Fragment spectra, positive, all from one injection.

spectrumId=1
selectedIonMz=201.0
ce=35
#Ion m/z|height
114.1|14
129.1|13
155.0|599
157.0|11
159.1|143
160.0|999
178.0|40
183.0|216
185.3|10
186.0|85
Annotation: Reads as inorganic or metal-containing ion. This scan alone may not settle the call. Retention 2.9 min.

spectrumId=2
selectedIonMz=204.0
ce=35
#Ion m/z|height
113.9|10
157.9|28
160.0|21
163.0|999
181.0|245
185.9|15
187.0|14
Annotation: Reads as inorganic or metal-containing ion. This scan alone may not settle the call. Retention 2.9 min.

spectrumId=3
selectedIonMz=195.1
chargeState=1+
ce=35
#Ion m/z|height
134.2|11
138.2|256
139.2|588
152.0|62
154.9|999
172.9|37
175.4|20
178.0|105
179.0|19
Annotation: Best ion formula, uncertain: C8H11N4O2+. This spectrum alone may not be enough to confirm it. Retention 2.9 min.

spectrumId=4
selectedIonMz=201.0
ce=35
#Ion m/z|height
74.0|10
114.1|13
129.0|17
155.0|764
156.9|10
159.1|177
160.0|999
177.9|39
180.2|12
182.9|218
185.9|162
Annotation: Reads as inorganic or metal-containing ion. This scan alone may not settle the call. Retention 3.0 min.

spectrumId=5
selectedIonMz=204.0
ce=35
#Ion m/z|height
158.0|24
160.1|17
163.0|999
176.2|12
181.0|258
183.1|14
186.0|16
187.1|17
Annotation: Reads as inorganic or metal-containing ion. This scan alone may not settle the call. Retention 3.0 min.

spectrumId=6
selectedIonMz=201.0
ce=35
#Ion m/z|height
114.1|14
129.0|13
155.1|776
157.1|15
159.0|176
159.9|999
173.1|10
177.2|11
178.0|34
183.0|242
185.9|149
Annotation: Reads as inorganic or metal-containing ion. This scan alone may not settle the call. Retention 3.0 min.

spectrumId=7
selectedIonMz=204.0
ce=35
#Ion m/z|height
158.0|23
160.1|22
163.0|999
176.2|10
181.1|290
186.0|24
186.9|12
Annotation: Reads as inorganic or metal-containing ion. This scan alone may not settle the call. Retention 3.0 min.

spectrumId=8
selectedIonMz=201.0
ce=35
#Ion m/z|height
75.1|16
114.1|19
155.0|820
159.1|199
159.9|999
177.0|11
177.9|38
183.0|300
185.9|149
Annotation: Reads as inorganic or metal-containing ion. This scan alone may not settle the call. Retention 3.0 min.

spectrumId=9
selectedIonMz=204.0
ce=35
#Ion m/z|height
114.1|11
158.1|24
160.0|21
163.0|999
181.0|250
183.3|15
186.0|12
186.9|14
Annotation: Reads as inorganic or metal-containing ion. This scan alone may not settle the call. Retention 3.1 min.

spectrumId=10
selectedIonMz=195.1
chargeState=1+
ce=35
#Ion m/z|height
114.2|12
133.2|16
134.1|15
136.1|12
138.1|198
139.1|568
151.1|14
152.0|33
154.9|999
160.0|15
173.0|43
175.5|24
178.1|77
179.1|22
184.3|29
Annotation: Best ion formula, uncertain: C8H11N4O2+. This spectrum alone may not be enough to confirm it. Retention 3.1 min.

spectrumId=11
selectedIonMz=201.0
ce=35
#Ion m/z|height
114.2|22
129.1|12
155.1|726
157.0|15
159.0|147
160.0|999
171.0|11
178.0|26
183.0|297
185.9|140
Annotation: Reads as inorganic or metal-containing ion. This scan alone may not settle the call. Retention 3.1 min.

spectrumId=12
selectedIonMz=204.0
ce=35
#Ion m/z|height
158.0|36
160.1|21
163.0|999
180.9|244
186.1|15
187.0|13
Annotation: Reads as inorganic or metal-containing ion. This scan alone may not settle the call. Retention 3.1 min.

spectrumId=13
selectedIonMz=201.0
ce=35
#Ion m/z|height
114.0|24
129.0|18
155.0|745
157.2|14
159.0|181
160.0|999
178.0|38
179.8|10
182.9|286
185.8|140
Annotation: Reads as inorganic or metal-containing ion. This scan alone may not settle the call. The spectrum may be mixed. Retention 3.1 min.

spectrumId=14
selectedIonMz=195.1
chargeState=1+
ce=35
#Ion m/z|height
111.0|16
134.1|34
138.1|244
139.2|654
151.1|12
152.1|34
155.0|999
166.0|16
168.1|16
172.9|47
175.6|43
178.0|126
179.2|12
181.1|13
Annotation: Best ion formula, uncertain: C8H11N4O2+. This spectrum alone may not be enough to confirm it. Retention 3.1 min.

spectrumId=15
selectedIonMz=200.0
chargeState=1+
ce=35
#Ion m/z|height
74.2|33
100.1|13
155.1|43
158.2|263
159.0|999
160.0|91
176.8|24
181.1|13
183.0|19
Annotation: Reads as inorganic or metal-containing ion. This scan alone may not settle the call. Retention 3.2 min.

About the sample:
Listed for the study as a whole: Physcomitrium patens, blank sample
MS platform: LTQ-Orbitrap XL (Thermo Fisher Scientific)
Sample: organism: Physcomitrium patens; treatment: 14C treatment; tissue: gametophore; strain: Gransden
Study: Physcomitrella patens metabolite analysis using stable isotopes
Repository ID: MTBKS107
